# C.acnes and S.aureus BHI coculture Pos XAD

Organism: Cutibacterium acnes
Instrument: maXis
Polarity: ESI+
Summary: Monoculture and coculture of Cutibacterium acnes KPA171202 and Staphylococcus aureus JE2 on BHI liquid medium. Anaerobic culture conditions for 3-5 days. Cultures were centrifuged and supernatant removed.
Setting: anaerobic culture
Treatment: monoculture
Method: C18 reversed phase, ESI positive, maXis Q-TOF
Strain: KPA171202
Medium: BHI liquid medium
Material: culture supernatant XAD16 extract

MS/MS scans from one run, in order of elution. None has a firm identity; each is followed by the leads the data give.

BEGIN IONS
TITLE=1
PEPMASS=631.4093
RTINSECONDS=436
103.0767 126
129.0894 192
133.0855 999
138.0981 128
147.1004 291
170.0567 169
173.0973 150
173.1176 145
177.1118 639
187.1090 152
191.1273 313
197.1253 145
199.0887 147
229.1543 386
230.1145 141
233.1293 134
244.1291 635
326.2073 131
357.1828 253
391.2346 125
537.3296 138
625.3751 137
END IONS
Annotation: Low-mass fragments fit 173.1176 C9H17O3+, 133.0855 C6H13O3+.

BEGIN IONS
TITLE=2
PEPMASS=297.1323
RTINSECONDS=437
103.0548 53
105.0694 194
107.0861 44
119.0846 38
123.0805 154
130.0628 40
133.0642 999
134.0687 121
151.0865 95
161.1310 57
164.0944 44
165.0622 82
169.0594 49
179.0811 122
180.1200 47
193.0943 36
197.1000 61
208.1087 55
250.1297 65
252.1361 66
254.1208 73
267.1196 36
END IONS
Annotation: Tentative composition C15H21O6+. Confidence 0.81.
Annotated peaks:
133.0642 C9H9O+
123.0805 C8H11O+
107.0861 C8H11+
105.0694 C8H9+
103.0548 C8H7+

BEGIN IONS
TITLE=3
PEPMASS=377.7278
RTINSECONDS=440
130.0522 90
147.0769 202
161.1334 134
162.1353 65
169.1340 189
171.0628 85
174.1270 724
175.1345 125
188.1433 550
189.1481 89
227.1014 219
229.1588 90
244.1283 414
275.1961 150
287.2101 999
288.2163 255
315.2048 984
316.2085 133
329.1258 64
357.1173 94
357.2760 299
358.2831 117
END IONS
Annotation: Low-mass fragments fit 174.1270 C12H16N+, 169.1340 C9H17N2O+.

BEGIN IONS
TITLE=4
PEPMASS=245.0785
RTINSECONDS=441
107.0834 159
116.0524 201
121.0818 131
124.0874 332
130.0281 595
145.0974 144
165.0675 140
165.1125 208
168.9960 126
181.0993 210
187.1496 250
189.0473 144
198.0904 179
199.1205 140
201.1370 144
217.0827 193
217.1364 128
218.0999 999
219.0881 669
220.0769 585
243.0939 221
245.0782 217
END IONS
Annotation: Tentative composition C12H14NaO4+. This scan alone may not settle the call. Much of the strong signal is not assigned to this ion.

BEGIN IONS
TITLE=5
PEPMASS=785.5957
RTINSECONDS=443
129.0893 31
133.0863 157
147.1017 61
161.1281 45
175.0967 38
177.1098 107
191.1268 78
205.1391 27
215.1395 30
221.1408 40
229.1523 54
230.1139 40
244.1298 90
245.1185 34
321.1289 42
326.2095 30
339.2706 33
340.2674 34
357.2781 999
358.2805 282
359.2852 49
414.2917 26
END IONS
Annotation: Low-mass fragments fit 147.1017 C7H15O3+, 133.0863 C6H13O3+.

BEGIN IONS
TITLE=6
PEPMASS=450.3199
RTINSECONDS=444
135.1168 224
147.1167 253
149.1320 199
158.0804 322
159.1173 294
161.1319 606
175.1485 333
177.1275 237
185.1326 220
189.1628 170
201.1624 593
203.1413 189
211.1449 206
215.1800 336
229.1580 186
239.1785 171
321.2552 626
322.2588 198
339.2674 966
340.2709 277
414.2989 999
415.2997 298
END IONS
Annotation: Tentatively Glycoursodeoxycholic acid, CC(CCC(=O)NCC(=O)O)C1CCC2C3C(O)CC4CC(O)CCC4(C)C3CCC12C (C26H43NO5, [M+H]+). Class: Steroids and steroid derivatives. Confidence 0.53.
Annotated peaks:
414.2989 C26H40NO3+
339.2674 C24H35O+
239.1785 C18H23+
229.1580 C16H21O+
215.1800 C16H23+
189.1628 C14H21+
185.1326 C14H17+
177.1275 C12H17O+
175.1485 C13H19+
161.1319 C12H17+
159.1173 C12H15+
158.0804 C7H12NO3+
149.1320 C11H17+
147.1167 C11H15+
135.1168 C10H15+
Chance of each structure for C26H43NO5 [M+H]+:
Glycoursodeoxycholic acid, CC(CCC(=O)NCC(=O)O)C1CCC2C3C(O)CC4CC(O)CCC4(C)C3CCC12C: 0.53
glycodeoxycholic acid, CC(CCC(=O)NCC(=O)O)C1CCC2C3CCC4CC(O)CCC4(C)C3CC(O)C12C: 0.03
not listed: 0.44

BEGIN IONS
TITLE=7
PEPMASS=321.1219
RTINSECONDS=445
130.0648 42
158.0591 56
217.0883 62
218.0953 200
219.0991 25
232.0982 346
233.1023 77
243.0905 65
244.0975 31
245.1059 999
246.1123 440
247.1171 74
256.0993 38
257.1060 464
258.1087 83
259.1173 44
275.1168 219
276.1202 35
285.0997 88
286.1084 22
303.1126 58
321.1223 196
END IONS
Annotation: Ion C19H17N2O3+, likely [M+H]+ of C19H16N2O3; structure open.

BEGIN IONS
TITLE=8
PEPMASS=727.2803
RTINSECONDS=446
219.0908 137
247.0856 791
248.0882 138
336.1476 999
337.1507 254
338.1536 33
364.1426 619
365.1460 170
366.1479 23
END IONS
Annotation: Tentative composition C48H35N6O2+. Another ion of the same compound would help confirm this. Confidence 0.68.
Annotated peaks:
336.1476 C23H18N3+
247.0856 C16H11N2O+
219.0908 C15H11N2+

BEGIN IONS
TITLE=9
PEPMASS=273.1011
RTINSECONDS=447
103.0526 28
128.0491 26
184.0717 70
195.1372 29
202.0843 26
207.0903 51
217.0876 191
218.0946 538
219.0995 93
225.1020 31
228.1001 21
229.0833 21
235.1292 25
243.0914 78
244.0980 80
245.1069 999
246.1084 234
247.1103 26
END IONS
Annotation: Neutral losses: CO to 245.1069. Tentative formulas, best first: C10H17N4O3S+ 0.12.

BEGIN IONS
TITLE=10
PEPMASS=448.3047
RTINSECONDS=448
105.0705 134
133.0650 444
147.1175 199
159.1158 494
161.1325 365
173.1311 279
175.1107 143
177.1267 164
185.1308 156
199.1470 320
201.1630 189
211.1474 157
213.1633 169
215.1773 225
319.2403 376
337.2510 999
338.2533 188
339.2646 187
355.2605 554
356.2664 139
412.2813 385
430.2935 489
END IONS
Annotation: Ion C26H42NO5+, likely [M+H]+ of C26H41NO5; structure open. Class: Steroids and steroid derivatives. Confidence 0.83.
Annotated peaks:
430.2935 C26H40NO4+
337.2510 C24H33O+
319.2403 C24H31+
213.1633 C16H21+
211.1474 C16H19+
201.1630 C15H21+
199.1470 C15H19+
177.1267 C12H17O+
175.1107 C12H15O+
161.1325 C12H17+
159.1158 C12H15+
147.1175 C11H15+
133.0650 C9H9O+
105.0705 C8H9+

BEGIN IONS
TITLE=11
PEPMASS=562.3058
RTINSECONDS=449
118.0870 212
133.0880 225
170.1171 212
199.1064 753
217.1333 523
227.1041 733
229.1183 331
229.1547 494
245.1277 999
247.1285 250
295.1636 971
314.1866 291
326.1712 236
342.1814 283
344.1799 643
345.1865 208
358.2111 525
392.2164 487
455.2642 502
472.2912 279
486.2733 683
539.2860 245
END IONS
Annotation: No annotation.

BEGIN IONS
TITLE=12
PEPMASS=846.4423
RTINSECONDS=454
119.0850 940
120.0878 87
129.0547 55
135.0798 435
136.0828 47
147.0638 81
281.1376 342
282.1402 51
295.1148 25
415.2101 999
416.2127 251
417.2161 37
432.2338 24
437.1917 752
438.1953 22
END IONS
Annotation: Low-mass fragments fit 129.0547 C6H9O3+, 119.0850 C9H11+.

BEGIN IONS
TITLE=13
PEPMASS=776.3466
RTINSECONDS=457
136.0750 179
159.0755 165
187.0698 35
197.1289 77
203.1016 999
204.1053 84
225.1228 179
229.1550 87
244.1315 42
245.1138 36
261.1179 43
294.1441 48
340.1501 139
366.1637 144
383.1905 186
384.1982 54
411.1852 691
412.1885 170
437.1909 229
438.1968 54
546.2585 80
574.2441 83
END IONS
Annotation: Ion C35H50N7O13+, likely [M+H]+ of C35H49N7O13; structure open. Confidence 0.89.
Annotated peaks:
546.2585 C31H36N3O6+
294.1441 C14H20N3O4+
229.1550 C11H21N2O3+
225.1228 C11H17N2O3+
203.1016 C8H15N2O4+
197.1289 C10H17N2O2+
159.0755 C6H11N2O3+
136.0750 C8H10NO+

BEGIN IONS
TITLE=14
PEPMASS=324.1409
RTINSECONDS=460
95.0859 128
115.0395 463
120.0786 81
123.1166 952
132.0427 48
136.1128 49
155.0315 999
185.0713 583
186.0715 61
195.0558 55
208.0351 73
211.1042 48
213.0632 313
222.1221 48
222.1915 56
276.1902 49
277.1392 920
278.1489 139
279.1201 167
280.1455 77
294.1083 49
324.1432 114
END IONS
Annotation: Ion C14H23NNaO6+, likely [M+Na]+ of C14H23NO6; structure open. Confidence 0.81.
Annotated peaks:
324.1432 C14H23NNaO6+ precursor
279.1201 C13H20NaO5+
213.0632 C9H11NO5+•
155.0315 C5H8NaO4+
136.1128 C9H14N+
132.0427 C6H7NNaO+
123.1166 C9H15+
120.0786 C6H11NNa+
115.0395 C5H7O3+
95.0859 C7H11+

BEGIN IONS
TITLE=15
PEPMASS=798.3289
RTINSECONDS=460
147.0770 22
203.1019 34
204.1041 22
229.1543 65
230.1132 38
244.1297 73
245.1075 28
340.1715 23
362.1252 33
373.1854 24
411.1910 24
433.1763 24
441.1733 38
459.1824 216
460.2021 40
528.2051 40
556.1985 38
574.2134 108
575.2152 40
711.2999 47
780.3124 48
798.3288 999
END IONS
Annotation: Tentative composition C35H49N7NaO13+. Another ion of the same compound would help confirm this. Confidence 0.58.
Annotated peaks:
798.3288 C35H49N7NaO13+ precursor
711.2999 C34H43N6O11+
245.1075 C17H13N2+
229.1543 C11H21N2O3+

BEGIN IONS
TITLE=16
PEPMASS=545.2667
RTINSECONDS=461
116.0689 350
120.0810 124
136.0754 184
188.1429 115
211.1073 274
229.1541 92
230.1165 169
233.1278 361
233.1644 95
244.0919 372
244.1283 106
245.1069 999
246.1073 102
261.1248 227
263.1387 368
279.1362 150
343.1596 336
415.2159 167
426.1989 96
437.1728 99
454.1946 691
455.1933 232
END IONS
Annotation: Low-mass fragments fit 136.0754 C8H10NO+, 120.0810 C8H10N+.

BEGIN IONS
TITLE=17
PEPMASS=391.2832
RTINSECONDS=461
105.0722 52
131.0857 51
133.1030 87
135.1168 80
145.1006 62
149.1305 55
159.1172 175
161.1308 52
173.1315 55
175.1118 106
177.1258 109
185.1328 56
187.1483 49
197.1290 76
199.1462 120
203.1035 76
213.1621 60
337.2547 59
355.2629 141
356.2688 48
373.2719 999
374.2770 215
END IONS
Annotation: [M+H]+ of C24H38O4; a weak lead is CC(CCC(=O)O)C1CCC2C3CC(=O)C4CC(O)CCC4(C)C3CCC12C or something close to it. Class: Steroids and steroid derivatives. Confidence 0.57.
Annotated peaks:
373.2719 C24H37O3+
355.2629 C24H35O2+
187.1483 C14H19+
185.1328 C14H17+
175.1118 C12H15O+
173.1315 C13H17+
159.1172 C12H15+
145.1006 C11H13+
135.1168 C10H15+
131.0857 C10H11+
Chance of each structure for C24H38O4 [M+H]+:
CC(CCC(=O)O)C1CCC2C3CC(=O)C4CC(O)CCC4(C)C3CCC12C: 0.27
3a,7k-chenodeoxy-cholic-acid, CC(CCC(=O)O)C1CCC2C3C(=O)CC4CC(O)CCC4(C)C3CCC12C: 0.06
3beta-Hydroxy-11-oxo-5beta-cholan-24-oic Acid, CC(CCC(=O)O)C1CCC2C3CCC4CC(O)CCC4(C)C3C(=O)CC12C: 0.04
not listed: 0.63

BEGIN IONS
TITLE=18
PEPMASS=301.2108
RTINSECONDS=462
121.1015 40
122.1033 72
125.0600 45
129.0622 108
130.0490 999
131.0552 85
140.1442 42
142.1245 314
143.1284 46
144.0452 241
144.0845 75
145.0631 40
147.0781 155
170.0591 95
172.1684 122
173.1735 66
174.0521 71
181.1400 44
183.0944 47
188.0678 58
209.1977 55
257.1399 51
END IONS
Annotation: [M+H]+ of C15H28N2O4; a weak lead is Gln-C10:0, CCCCCCCCCC(=O)NC(CCC(N)=O)C(=O)O or something close to it. Class: Carboxylic acids and derivatives. Confidence 0.58.
Annotated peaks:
172.1684 C10H22NO+
140.1442 C9H18N+
130.0490 C5H8NO3+
125.0600 C7H9O2+
Chance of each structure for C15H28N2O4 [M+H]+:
Gln-C10:0, CCCCCCCCCC(=O)NC(CCC(N)=O)C(=O)O: 0.35
not listed: 0.65

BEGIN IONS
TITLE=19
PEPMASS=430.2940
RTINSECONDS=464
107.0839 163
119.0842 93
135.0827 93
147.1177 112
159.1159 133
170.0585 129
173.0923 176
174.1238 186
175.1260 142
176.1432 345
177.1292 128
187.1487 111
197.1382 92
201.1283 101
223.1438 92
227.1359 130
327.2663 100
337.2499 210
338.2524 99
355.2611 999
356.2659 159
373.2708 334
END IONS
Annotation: Tentative composition C26H40NO4+.

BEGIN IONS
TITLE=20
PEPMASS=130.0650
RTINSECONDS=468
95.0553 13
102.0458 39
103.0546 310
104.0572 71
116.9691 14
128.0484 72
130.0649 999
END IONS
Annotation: Composition C9H8N+; not identified further. This scan alone may not settle the call. Confidence 0.95.
Annotated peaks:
130.0649 C9H8N+ precursor
103.0546 C8H7+
102.0458 C8H6+•

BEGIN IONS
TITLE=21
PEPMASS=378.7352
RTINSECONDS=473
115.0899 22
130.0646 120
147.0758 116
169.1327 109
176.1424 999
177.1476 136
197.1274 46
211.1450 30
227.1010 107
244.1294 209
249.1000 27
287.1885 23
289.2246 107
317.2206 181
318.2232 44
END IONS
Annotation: Low-mass fragments fit 147.0758 C5H11N2O3+, 130.0646 C9H8N+.

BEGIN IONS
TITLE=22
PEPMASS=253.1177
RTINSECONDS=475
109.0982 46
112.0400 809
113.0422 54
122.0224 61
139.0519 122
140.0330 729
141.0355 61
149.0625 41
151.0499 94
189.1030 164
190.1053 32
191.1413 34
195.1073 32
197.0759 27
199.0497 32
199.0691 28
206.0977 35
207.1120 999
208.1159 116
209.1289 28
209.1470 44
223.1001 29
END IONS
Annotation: Neutral losses: CH2O2 to 207.1120, CH2O2 + H2O to 189.1030.
